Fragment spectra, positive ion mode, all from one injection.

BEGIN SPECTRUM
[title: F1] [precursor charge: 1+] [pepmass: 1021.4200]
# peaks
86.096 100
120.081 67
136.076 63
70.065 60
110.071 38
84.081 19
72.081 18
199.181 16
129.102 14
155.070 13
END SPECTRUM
By mass alone: 136.076 C8H10NO+, 120.081 C8H10N+, 110.071 C5H8N3+, 86.096 C5H12N+, 84.081 C5H10N+, 72.081 C4H10N+, 70.065 C4H8N+. Possible markers: 136.076 (tyrosine immonium), 120.081 (phenylalanine immonium), 110.071 (histidine immonium). Elutes at 5.0 min.

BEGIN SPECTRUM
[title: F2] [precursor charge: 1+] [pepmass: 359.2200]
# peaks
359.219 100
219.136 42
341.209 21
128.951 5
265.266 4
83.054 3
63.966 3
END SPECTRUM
Mass differences fit H2O to 341.209. Ranked ion formulas (unconfirmed): C20H32NaO4+ (59% of fragment height). Elutes at 5.0 min.

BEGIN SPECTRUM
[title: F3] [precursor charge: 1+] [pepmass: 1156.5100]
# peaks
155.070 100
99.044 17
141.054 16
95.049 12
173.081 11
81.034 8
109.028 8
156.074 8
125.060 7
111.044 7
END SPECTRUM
By mass alone: 155.070 C8H11O3+, 125.060 C7H9O2+, 111.044 C6H7O2+, 109.028 C6H5O2+, 99.044 C5H7O2+, 81.034 C5H5O+. Elutes at 5.3 min.

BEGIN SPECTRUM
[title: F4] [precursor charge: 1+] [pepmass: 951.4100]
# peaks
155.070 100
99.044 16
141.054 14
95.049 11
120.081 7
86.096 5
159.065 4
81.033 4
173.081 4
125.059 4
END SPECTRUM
By mass alone: 155.070 C8H11O3+, 120.081 C8H10N+, 95.049 C6H7O+. Elutes at 5.6 min.

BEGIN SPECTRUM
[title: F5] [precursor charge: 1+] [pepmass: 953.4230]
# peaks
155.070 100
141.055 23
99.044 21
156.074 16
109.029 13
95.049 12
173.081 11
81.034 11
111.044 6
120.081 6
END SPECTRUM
By mass alone: 155.070 C8H11O3+, 141.055 C7H9O3+, 120.081 C8H10N+, 111.044 C6H7O2+, 109.029 C6H5O2+, 99.044 C5H7O2+, 95.049 C6H7O+, 81.034 C5H5O+. Elutes at 5.2 min.

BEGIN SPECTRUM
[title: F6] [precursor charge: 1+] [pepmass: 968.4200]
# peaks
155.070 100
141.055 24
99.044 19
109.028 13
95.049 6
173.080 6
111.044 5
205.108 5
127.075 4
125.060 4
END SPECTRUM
By mass alone: 155.070 C8H11O3+, 141.055 C7H9O3+, 109.028 C6H5O2+. Elutes at 5.3 min.

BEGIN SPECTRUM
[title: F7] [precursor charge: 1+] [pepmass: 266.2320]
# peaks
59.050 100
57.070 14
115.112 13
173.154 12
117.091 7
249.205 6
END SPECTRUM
Tentatively Tri(propylene glycol) butyl ether, CCCCOCC(C)OCC(C)OCC(C)O or a related isomer (C13H28O4, [M+NH4]+). Class: Organooxygen compounds. Elutes at 4.5 min.
Chance of each structure for C13H28O4 [M+NH4]+: 0.37 Tri(propylene glycol) butyl ether, CCCCOCC(C)OCC(C)OCC(C)O | 0.14 3-[3-(3-butoxypropoxy)propoxy]propan-1-ol, CCCCOCCCOCCCOCCCO | 0.49 something else
Assigned peaks: 57.070 C4H9+ | 59.050 C3H7O+ | 115.112 C7H15O+ loss of C6H17NO3 | 117.091 C6H13O2+ loss of C7H19NO2 | 173.154 C10H21O2+ loss of C3H11NO2 | 249.205 C13H29O4+ loss of NH3

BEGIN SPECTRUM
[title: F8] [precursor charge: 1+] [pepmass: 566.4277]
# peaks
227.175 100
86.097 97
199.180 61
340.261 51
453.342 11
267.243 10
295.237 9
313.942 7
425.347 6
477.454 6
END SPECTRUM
Tentatively Viscumamide, CCC(C)C1NC(=O)C(CC(C)C)NC(=O)C(C(C)CC)NC(=O)C(CC(C)C)NC(=O)C(CC(C)C)NC1=O or a related isomer (C30H55N5O5, [M+H]+). Class: Carboxylic acids and derivatives. Elutes at 6.3 min.
Chance of each structure for C30H55N5O5 [M+H]+: 0.19 CC(C)CC1NC(=O)C(CC(C)C)NC(=O)C(CC(C)C)NC(=O)C(CC(C)C)NC(=O)C(CC(C)C)NC1=O | 0.13 Viscumamide, CCC(C)C1NC(=O)C(CC(C)C)NC(=O)C(C(C)CC)NC(=O)C(CC(C)C)NC(=O)C(CC(C)C)NC1=O | 0.07 Clavatustide C, CCC(C)C1NC(=O)C(CC(C)C)NC(=O)C(CC(C)C)NC(=O)C(CC(C)C)NC(=O)C(C(C)CC)NC1=O | 0.07 Cyclo-(L-Ile-Leu-Leu-Leu-Leu), CCC(C)C1NC(=O)C(CC(C)C)NC(=O)C(CC(C)C)NC(=O)C(CC(C)C)NC(=O)C(CC(C)C)NC1=O | 0.54 something else
Assigned peaks: 86.097 C5H12N+ | 199.180 C11H23N2O+ | 227.175 C12H23N2O2+ | 267.243 C16H31N2O+ | 295.237 C17H31N2O2+ | 425.347 C23H45N4O3+ loss of C7H11NO2 | 453.342 C24H45N4O4+ loss of C6H11NO

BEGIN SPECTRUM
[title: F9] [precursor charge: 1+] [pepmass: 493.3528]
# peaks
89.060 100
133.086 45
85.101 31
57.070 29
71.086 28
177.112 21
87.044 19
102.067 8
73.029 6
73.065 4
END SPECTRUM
Ranked ion formulas (unconfirmed): C29H49O6+ (96% of fragment height). The first would be C29H48O6 as [M+H]+. Assuming C29H49O6+: fragments: 87.044 C4H7O2+, 85.101 C6H13+, 73.029 C3H5O2+, 71.086 C5H11+, 57.070 C4H9+. Elutes at 6.0 min.

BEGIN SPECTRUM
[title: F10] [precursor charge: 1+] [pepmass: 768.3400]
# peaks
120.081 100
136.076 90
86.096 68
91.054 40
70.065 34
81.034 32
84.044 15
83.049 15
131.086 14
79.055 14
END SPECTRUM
By mass alone: 136.076 C8H10NO+, 131.086 C10H11+, 120.081 C8H10N+, 91.054 C7H7+, 86.096 C5H12N+, 84.044 C4H6NO+, 83.049 C5H7O+, 81.034 C5H5O+, 79.055 C6H7+, 70.065 C4H8N+. Possible markers: 136.076 (tyrosine immonium), 120.081 (phenylalanine immonium), 91.054 (benzyl or tropylium). Elutes at 4.3 min.

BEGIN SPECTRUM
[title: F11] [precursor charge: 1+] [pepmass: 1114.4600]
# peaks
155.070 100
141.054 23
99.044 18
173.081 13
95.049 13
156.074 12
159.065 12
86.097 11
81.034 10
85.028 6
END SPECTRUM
By mass alone: 155.070 C8H11O3+, 95.049 C6H7O+, 86.097 C5H12N+, 85.028 C4H5O2+, 81.034 C5H5O+. Elutes at 4.9 min.

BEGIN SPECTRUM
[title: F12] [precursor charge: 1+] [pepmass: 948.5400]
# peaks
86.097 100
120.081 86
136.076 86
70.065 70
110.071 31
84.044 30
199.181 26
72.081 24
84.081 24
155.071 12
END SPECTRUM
By mass alone: 155.071 C8H11O3+, 136.076 C8H10NO+, 120.081 C8H10N+, 110.071 C5H8N3+, 86.097 C5H12N+, 84.081 C5H10N+, 84.044 C4H6NO+, 72.081 C4H10N+, 70.065 C4H8N+. Possible markers: 136.076 (tyrosine immonium), 120.081 (phenylalanine immonium), 110.071 (histidine immonium). Elutes at 5.3 min.

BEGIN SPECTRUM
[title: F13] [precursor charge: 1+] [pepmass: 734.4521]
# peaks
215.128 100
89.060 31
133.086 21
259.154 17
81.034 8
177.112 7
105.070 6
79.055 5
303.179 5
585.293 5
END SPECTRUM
Likely formula C33H64O16 ([M+NH4]+, ion C33H68NO16+). Elutes at 4.2 min.
Assigned peaks: 79.055 C6H7+ | 81.034 C5H5O+ | 89.060 C4H9O2+ | 105.070 C8H9+ | 133.086 C6H13O3+ | 177.112 C8H17O4+ | 215.128 C11H19O4+ | 259.154 C13H23O5+

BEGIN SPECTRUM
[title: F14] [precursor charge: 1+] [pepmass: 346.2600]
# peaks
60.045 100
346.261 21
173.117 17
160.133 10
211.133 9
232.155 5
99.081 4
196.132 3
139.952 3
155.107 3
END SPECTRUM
Ion formula probably C18H36NO5+. This scan alone may not settle the call. Elutes at 3.8 min.
Assigned peaks: 60.045 C2H6NO+ | 160.133 C8H18NO2+ loss of C10H18O3 | 173.117 C9H17O3+ loss of C9H19NO2 | 232.155 C11H22NO4+ loss of C7H14O | 346.261 C18H36NO5+ precursor

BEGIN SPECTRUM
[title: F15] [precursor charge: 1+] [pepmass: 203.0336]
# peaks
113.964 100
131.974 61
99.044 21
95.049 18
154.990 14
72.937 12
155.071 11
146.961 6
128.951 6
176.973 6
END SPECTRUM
Likely inorganic or metal-containing ion. Elutes at 6.7 min.

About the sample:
Species: Homo sapiens
Acquired on: Q Exactive
Material: saliva
Extract: 80% methanol
Time: 19:00 h
Project: SEED - Saliva Dataset
